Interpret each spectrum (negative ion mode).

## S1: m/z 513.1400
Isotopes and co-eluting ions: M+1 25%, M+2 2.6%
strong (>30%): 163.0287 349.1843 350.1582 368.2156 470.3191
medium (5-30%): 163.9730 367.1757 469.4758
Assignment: Ion formula C26H25O11-; adduct and structure open. A better scan would help confirm this. Some main peaks are unassigned, so the spectrum may be mixed. tR 59.1 min. CE 35.

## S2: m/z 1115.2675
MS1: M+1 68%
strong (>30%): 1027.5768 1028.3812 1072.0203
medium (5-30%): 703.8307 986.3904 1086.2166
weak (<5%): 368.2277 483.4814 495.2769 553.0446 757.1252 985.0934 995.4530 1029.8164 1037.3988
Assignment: Ion formula probably C54H51O26-. Some main peaks are unassigned, so the spectrum may be mixed. tR 59.0 min. CE 35.

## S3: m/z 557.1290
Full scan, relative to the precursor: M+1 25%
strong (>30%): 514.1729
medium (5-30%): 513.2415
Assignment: Ion formula probably C27H25O13-. A better scan would help confirm this. Some main peaks are unassigned, so the spectrum may be mixed. tR 59.1 min. CE 35.

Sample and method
Listed for the study as a whole: Petroselinum crispum, blank sample
Acquired on: LTQ-FT (Thermo Fisher Scientific)
Sample: cultivar: Paramount; organism: Petroselinum crispum; tissue: shoot; treatment: cultivation shelf grown
Data set: LC-MS analysis of parsley
Accession: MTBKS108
